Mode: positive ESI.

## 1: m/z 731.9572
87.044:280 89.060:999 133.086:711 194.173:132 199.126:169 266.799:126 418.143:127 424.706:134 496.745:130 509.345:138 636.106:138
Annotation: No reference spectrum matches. No formula scored well. RT 340 s. Collision energy 35.

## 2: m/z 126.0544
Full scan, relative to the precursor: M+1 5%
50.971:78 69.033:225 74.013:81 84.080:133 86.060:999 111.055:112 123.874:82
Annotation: Likely formula C6H7NO2 ([M+H]+, ion C6H8NO2+). A better scan would help confirm this. Confidence 0.73. RT 341 s. Collision energy 35.
Assigned peaks: 69.033 = C4H5O+ loss of C2H3NO

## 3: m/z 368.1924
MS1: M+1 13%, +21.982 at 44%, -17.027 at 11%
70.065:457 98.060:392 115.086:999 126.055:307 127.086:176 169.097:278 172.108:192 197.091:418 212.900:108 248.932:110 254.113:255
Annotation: Likely formula C16H25N5O5 ([M+H]+, ion C16H26N5O5+). Confidence 0.79. RT 341 s. Collision energy 35.
Assigned peaks: 70.065 = C4H8N+; 98.060 = C5H8NO+; 115.086 = C5H11N2O+; 126.055 = C6H8NO2+; 127.086 = C6H11N2O+; 169.097 = C8H13N2O2+ loss of C8H13N3O3; 172.108 = C7H14N3O2+ loss of C9H12N2O3; 197.091 = C9H13N2O3+ loss of C7H13N3O2; 254.113 = C13H18O5+•
Possible structures for C16H25N5O5 [M+H]+ (probability): CC(NC(=O)C1CCCN1C=O)C(=O)NCC(=O)N1CCCC1C(N)=O (in silico), p=0.20; none of these, p=0.80

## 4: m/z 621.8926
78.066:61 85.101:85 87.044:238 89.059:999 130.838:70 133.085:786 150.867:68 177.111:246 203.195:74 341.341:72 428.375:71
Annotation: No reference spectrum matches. No formula scored well. The spectrum may be mixed. RT 341 s. Collision energy 35.

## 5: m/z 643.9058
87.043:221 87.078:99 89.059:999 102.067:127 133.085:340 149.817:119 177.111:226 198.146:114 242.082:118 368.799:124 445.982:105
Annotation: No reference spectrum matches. No formula scored well. The spectrum may be mixed. RT 341 s. Collision energy 35.

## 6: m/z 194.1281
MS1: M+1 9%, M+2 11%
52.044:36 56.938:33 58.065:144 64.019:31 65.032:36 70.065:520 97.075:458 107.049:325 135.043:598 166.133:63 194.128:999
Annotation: Ion formula C10H16N3O+; adduct and structure open. Confidence 0.95. RT 342 s. Collision energy 35.
Assigned peaks: 58.065 = C3H8N+ loss of C7H8N2O; 64.019 = C4H2N+ loss of C6H14N2O; 70.065 = C4H8N+ loss of C6H8N2O; 97.075 = C5H9N2+ loss of C5H7NO; 107.049 = C7H7O+ loss of C3H9N3; 166.133 = C9H16N3+ loss of CO; 194.128 = C10H16N3O+ precursor

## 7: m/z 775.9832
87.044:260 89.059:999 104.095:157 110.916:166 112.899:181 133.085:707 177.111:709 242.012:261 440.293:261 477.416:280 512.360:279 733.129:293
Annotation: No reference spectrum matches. No formula scored well. The spectrum may be mixed. RT 342 s. Collision energy 35.

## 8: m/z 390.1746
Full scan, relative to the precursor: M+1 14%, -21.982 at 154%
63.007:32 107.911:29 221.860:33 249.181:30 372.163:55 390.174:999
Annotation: Ion formula probably C16H25N5NaO5+. Another ion of the same compound would help confirm this. RT 342 s. Collision energy 35.

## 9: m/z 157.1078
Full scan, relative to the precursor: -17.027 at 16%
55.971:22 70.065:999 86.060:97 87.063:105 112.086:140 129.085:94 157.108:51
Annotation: Ion formula C6H13N4O+; adduct and structure open. Class: Carboxylic acids and derivatives. Confidence 0.98. RT 342 s. Collision energy 35.
Assigned peaks: 70.065 = C4H8N+ loss of C2H5N3O; 86.060 = C4H8NO+ loss of C2H5N3; 112.086 = C5H10N3+ loss of CH3NO; 157.108 = C6H13N4O+ precursor
Possible structures (probability): Arginine, NC(N)=NCCCC(N)C(=O)O as [M+H-H2O]+, p=0.30; 1-carbamimidoylpyrrolidine-2-carboxamide, N=C(N)N1CCCC1C(N)=O as [M+H]+, p=0.15; N-(diaminomethylidene)pyrrolidine-2-carboxamide, NC(N)=NC(=O)C1CCCN1 as [M+H]+, p=0.07; none of these, p=0.48

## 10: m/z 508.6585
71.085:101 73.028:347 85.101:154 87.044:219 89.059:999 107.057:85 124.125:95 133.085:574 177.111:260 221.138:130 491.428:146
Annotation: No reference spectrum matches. No formula scored well. The spectrum may be mixed. RT 342 s. Collision energy 35.

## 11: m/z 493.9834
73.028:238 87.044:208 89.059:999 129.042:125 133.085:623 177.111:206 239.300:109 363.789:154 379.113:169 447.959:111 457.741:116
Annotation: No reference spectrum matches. No formula scored well. The spectrum may be mixed. RT 343 s. Collision energy 35.

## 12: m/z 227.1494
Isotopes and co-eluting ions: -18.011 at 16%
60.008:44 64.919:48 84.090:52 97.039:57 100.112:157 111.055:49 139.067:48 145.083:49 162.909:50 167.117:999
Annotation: Ion formula probably C10H19N4O2+. Confidence 0.83. RT 343 s. Collision energy 35.
Assigned peaks: 60.008 = CH2NO2+ loss of C9H17N3; 97.039 = C4H5N2O+ loss of C6H14N2O; 100.112 = C6H14N+ loss of C4H5N3O2; 111.055 = C5H7N2O+ loss of C5H12N2O; 167.117 = C9H15N2O+ loss of CH4N2O

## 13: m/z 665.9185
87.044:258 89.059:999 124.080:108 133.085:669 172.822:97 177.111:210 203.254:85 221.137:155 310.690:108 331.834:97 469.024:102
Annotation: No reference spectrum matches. No formula scored well. The spectrum may be mixed. RT 344 s. Collision energy 35.

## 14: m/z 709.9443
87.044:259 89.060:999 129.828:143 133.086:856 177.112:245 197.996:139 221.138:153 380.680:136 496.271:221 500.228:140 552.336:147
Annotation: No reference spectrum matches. No formula scored well. The spectrum may be mixed. RT 344 s. Collision energy 35.

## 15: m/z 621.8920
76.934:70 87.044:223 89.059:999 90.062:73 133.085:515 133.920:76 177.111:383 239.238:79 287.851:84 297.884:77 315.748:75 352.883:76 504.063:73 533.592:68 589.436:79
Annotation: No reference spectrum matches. No formula scored well. The spectrum may be mixed. RT 345 s. Collision energy 35.

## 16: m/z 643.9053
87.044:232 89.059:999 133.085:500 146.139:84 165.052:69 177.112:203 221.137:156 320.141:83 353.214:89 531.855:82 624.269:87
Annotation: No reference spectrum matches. No formula scored well. The spectrum may be mixed. RT 345 s. Collision energy 35.

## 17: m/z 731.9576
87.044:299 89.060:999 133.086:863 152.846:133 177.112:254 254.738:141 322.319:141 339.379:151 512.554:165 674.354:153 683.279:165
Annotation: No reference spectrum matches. No formula scored well. The spectrum may be mixed. RT 346 s. Collision energy 35.

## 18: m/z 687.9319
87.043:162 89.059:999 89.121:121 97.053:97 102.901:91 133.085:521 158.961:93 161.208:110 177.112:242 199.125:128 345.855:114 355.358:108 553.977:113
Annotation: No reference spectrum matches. No formula scored well. The spectrum may be mixed. RT 346 s. Collision energy 35.

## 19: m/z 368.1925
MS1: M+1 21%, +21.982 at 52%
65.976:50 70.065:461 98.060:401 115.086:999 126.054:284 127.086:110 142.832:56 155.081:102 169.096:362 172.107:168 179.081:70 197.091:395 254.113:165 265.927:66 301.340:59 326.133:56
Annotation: Likely formula C16H25N5O5 ([M+H]+, ion C16H26N5O5+). Confidence 0.79. RT 347 s. Collision energy 35.
Assigned peaks: 70.065 = C4H8N+; 98.060 = C5H8NO+; 115.086 = C5H11N2O+; 126.054 = C6H8NO2+; 127.086 = C6H11N2O+; 155.081 = C7H11N2O2+; 169.096 = C8H13N2O2+ loss of C8H13N3O3; 172.107 = C7H14N3O2+ loss of C9H12N2O3; 179.081 = C9H11N2O2+ loss of C7H15N3O3; 197.091 = C9H13N2O3+ loss of C7H13N3O2; 254.113 = C11H16N3O4+ loss of C5H10N2O
Possible structures for C16H25N5O5 [M+H]+ (probability): CC(NC(=O)C1CCCN1C=O)C(=O)NCC(=O)N1CCCC1C(N)=O (in silico), p=0.20; none of these, p=0.80

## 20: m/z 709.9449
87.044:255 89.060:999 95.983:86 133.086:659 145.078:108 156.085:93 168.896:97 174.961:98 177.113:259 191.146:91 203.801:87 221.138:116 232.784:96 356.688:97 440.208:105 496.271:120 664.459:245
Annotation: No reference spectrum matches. No formula scored well. The spectrum may be mixed. RT 347 s. Collision energy 35.

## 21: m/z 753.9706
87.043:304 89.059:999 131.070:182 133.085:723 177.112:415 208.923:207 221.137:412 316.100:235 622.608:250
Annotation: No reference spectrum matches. No formula scored well. The spectrum may be mixed. RT 348 s. Collision energy 35.

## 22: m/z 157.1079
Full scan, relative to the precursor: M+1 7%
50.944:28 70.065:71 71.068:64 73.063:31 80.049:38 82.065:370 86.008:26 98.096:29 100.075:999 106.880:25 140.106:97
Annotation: Likely formula C6H12N4O ([M+H]+, ion C6H13N4O+). Confidence 0.86. RT 348 s. Collision energy 35.
Assigned peaks: 70.065 = C4H8N+ loss of C2H5N3O; 82.065 = C5H8N+ loss of CH5N3O; 100.075 = C5H10NO+ loss of CH3N3

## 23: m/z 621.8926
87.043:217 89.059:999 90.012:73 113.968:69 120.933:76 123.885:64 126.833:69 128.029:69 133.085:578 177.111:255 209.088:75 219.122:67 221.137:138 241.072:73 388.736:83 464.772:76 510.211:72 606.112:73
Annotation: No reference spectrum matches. No formula scored well. The spectrum may be mixed. RT 348 s. Collision energy 35.

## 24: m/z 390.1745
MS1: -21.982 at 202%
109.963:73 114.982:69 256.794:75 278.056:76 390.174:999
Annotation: Ion formula probably C16H25N5NaO5+. Another ion of the same compound would help confirm this. RT 349 s. Collision energy 35.

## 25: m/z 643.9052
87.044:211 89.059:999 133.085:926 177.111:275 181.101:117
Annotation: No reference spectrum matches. No formula scored well. The spectrum may be mixed. RT 349 s. Collision energy 35.

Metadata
Organism or sample type: Homo sapiens
Acquired on: Obitrap ID-X Tribrid
Study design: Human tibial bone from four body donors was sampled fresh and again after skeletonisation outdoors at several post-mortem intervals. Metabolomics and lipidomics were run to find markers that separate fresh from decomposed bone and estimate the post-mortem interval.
Clinical group: deceased body donor
Method: HILIC, positive ESI, metabolomics
Time: 834 days post-mortem
Decomposition stage: Skeletonised
Material: tibial bone
Title: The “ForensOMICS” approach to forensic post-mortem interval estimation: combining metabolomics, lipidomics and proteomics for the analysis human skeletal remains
